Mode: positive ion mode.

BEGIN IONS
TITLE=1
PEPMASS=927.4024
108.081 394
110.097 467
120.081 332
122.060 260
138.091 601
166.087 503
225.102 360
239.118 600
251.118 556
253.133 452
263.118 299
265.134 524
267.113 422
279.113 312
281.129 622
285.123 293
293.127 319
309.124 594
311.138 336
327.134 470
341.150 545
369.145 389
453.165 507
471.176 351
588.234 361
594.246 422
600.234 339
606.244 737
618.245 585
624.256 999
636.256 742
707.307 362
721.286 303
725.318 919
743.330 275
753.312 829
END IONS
Fragments with one fitting formula: 138.091 C8H12NO+, 122.060 C7H8NO+, 120.081 C8H10N+, 110.097 C7H12N+, 108.081 C7H10N+. No formula scored well. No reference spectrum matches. Collision energy 27.5.

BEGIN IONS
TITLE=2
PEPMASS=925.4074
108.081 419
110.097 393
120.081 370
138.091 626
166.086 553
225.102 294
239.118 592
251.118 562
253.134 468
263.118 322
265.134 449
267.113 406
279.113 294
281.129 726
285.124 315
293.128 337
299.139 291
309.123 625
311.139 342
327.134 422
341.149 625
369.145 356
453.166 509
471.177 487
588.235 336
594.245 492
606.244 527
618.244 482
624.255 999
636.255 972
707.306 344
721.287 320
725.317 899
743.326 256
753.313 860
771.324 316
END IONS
Fragments with one fitting formula: 138.091 C8H12NO+, 120.081 C8H10N+, 110.097 C7H12N+, 108.081 C7H10N+. No formula scored well. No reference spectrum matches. Collision energy 27.5.

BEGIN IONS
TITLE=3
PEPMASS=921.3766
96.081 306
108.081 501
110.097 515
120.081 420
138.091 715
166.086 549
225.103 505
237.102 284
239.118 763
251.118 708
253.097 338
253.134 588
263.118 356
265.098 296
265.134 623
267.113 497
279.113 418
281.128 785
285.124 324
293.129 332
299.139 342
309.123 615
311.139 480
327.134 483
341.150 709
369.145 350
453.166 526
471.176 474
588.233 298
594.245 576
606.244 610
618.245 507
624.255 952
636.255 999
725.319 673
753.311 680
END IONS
Fragments with one fitting formula: 138.091 C8H12NO+, 120.081 C8H10N+, 110.097 C7H12N+, 108.081 C7H10N+, 96.081 C6H10N+. No formula scored well. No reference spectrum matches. Collision energy 27.5.

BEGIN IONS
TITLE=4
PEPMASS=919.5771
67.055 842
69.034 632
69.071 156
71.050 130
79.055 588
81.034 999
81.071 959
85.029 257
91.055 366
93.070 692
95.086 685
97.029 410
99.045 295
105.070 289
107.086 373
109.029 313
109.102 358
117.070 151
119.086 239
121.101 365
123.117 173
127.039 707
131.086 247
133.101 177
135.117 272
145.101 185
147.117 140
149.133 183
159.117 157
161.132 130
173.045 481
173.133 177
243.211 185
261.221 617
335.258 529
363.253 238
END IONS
Fragments with one fitting formula: 173.133 C13H17+, 161.132 C12H17+, 159.117 C12H15+, 149.133 C11H17+, 147.117 C11H15+, 145.101 C11H13+, 135.117 C10H15+, 133.101 C10H13+, 131.086 C10H11+, 127.039 C6H7O3+, 123.117 C9H15+, 121.101 C9H13+, 119.086 C9H11+, 117.070 C9H9+, 109.102 C8H13+, 109.029 C6H5O2+, 107.086 C8H11+, 105.070 C8H9+, 99.045 C5H7O2+, 97.029 C5H5O2+, 95.086 C7H11+, 93.070 C7H9+, 91.055 C7H7+, 85.029 C4H5O2+, 81.071 C6H9+, 81.034 C5H5O+, 79.055 C6H7+. No formula scored well. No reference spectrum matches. Collision energy 27.5.

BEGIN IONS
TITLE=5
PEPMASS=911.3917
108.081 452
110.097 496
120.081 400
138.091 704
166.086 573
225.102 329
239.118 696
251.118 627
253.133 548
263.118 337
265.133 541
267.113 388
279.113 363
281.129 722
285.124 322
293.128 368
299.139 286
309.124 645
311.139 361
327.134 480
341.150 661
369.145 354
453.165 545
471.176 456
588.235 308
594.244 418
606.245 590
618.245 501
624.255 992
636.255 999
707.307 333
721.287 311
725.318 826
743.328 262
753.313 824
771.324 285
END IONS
Fragments with one fitting formula: 138.091 C8H12NO+, 120.081 C8H10N+, 110.097 C7H12N+, 108.081 C7H10N+. No formula scored well. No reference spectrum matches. Collision energy 27.5.

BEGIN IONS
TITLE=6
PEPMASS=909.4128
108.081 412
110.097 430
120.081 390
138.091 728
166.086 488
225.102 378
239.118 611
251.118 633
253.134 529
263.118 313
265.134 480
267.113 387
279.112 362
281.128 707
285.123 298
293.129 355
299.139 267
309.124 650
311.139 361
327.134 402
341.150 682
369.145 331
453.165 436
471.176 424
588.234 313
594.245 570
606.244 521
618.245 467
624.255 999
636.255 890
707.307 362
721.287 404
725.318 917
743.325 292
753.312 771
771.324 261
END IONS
Fragments with one fitting formula: 138.091 C8H12NO+, 120.081 C8H10N+, 110.097 C7H12N+, 108.081 C7H10N+. No formula scored well. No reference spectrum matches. Collision energy 27.5.

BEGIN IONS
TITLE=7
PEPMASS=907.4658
67.055 26 C5H7+
69.034 36 C4H5O+
73.029 29 C3H5O2+
79.055 21 C6H7+
81.034 16 C5H5O+
81.071 33 C6H9+
85.029 51 C4H5O2+
91.040 31 C3H7O3+
91.055 11 C7H7+
93.070 32 C7H9+
95.086 25 C7H11+
97.029 52 C5H5O2+
99.045 9 C5H7O2+
101.024 16 C4H5O3+
105.070 9 C8H9+
107.086 12 C8H11+
109.102 8 C8H13+
119.086 8 C9H11+
121.102 9 C9H13+
127.040 13 C6H7O3+
135.117 19 C10H15+
145.101 9 C11H13+
163.112 12 C11H15O+
181.123 8 C11H17O2+
227.128 13 C12H19O4+
243.084 15 C9H16NaO6+
249.110 74 C12H18NaO4+
305.137 8 C15H22NaO5+
347.095 17 C12H20NaO10+
405.136 55 C15H26NaO11+
467.189 46 C21H32NaO10+
519.293 75 C27H44NaO8+
629.241 31 C27H42NaO15+
681.345 89 C33H54NaO13+
745.411 21
907.466 999 C45H72NaO17+ precursor
END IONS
Likely formula C45H72O17 ([M+Na]+, ion C45H72NaO17+). Collision energy 27.5.

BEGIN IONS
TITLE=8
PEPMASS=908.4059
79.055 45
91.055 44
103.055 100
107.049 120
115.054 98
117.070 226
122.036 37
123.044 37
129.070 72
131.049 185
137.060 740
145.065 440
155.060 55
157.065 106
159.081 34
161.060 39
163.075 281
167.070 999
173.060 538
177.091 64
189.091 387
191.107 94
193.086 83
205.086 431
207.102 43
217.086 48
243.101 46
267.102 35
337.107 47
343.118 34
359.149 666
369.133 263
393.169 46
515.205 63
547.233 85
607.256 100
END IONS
Fragments with one fitting formula: 129.070 C10H9+, 117.070 C9H9+, 115.054 C9H7+, 107.049 C7H7O+, 103.055 C8H7+. No formula scored well. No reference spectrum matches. Collision energy 27.5.

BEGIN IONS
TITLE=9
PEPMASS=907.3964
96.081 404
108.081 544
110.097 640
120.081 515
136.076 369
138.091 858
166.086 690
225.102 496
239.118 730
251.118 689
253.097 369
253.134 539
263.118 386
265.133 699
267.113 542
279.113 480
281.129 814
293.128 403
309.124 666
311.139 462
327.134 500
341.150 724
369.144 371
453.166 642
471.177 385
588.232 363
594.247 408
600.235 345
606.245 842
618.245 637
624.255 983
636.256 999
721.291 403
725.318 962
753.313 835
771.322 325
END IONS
Fragments with one fitting formula: 138.091 C8H12NO+, 136.076 C8H10NO+, 120.081 C8H10N+, 110.097 C7H12N+, 108.081 C7H10N+, 96.081 C6H10N+. No formula scored well. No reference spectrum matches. Collision energy 27.5.

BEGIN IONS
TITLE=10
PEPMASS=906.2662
71.050 46 C4H7O+
85.029 68 C4H5O2+
137.023 194 C7H5O3+
211.039 28
353.066 29
363.050 28
365.066 200 C20H13O7+
377.066 245 C21H13O7+
405.059 47
406.093 211 C22H16NO7+
409.056 30
434.087 999 C23H16NO8+
435.090 35
452.098 285 C23H18NO9+
580.144 45
596.140 83 C29H26NO13+
614.150 53 C29H28NO14+
742.197 113
760.208 40
888.257 37
906.266 53 C41H48NO22+ precursor
END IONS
Ion formula probably C41H48NO22+. Collision energy 27.5.

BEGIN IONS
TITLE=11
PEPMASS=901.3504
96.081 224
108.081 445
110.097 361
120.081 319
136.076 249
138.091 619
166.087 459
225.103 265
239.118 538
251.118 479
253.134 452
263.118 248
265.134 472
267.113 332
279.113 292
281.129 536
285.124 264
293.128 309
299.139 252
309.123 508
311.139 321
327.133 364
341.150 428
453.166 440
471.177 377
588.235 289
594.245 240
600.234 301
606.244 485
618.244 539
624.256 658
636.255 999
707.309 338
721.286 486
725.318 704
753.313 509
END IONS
Precursor loses C6H8O6 to 725.318, C6H12O6 to 721.286. Fragments with one fitting formula: 138.091 C8H12NO+, 136.076 C8H10NO+, 120.081 C8H10N+, 110.097 C7H12N+, 108.081 C7H10N+, 96.081 C6H10N+. No formula scored well. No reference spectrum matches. Collision energy 27.5.

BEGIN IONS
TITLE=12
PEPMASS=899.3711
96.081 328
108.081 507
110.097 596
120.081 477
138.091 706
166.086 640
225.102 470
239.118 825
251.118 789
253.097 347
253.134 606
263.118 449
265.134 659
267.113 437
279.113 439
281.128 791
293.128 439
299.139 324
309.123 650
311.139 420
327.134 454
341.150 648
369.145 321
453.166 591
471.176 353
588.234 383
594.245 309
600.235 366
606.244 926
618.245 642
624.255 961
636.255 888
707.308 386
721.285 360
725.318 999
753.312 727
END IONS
Fragments with one fitting formula: 138.091 C8H12NO+, 120.081 C8H10N+, 110.097 C7H12N+, 108.081 C7H10N+, 96.081 C6H10N+. No formula scored well. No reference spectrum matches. Collision energy 27.5.

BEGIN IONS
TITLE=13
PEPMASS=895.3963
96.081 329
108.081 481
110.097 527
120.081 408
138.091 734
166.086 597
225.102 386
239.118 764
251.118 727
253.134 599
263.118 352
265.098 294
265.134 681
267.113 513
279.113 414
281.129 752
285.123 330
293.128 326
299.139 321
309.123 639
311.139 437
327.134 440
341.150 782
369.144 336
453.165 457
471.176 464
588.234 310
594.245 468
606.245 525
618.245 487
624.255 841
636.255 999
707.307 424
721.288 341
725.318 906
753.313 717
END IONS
Fragments with one fitting formula: 138.091 C8H12NO+, 120.081 C8H10N+, 110.097 C7H12N+, 108.081 C7H10N+, 96.081 C6H10N+. No formula scored well. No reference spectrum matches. Collision energy 27.5.

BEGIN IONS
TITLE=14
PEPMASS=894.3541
81.034 42 C5H5O+
89.039 74 C7H5+
91.055 37
103.055 35
107.049 30
117.034 205 C8H5O+
123.044 29
131.049 103 C9H7O+
133.065 30
135.044 51 C8H7O2+
137.060 218 C8H9O2+
145.028 541 C9H5O2+
149.060 91 C9H9O2+
161.060 90 C10H9O2+
163.075 86 C10H11O2+
164.070 30
167.070 117 C9H11O3+
177.055 999 C10H9O3+
179.070 72 C10H11O3+
180.078 71
181.087 27
186.055 29
189.091 29
193.086 94 C11H13O3+
207.102 27
315.123 68 C18H19O5+
321.096 28
332.149 195 C18H22NO5+
339.108 55 C16H19O8+
369.169 51
508.196 33
538.242 35
556.255 213 C30H38NO9+
646.264 62 C36H40NO10+
718.307 29
894.354 60 C46H56NO17+ precursor
END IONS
Ion formula probably C46H56NO17+. Likely class: Lignan glycosides. Collision energy 27.5.

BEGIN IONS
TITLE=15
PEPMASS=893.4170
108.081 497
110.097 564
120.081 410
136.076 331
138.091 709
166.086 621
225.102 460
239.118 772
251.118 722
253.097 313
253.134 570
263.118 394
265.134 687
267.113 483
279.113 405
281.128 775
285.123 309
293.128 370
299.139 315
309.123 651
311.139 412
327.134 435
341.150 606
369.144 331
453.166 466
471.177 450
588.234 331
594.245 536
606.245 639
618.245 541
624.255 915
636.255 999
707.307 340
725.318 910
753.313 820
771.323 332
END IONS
Fragments with one fitting formula: 138.091 C8H12NO+, 136.076 C8H10NO+, 120.081 C8H10N+, 110.097 C7H12N+, 108.081 C7H10N+. No formula scored well. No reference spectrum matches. Collision energy 27.5.

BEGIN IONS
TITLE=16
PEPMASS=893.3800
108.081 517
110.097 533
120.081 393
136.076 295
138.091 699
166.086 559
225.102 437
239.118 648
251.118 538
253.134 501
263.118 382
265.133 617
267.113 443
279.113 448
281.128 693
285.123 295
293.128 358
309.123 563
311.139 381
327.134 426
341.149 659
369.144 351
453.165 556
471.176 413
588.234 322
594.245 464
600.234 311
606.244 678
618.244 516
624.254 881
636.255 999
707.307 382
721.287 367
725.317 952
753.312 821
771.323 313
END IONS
Fragments with one fitting formula: 138.091 C8H12NO+, 136.076 C8H10NO+, 120.081 C8H10N+, 110.097 C7H12N+, 108.081 C7H10N+. No formula scored well. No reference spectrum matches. Collision energy 27.5.

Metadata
Source given for the study: Musa balbisiana
Acquired on: Q Exactive
Title: Reference metabolome of Musa balbisiana, several tissues, redundant spectra removed
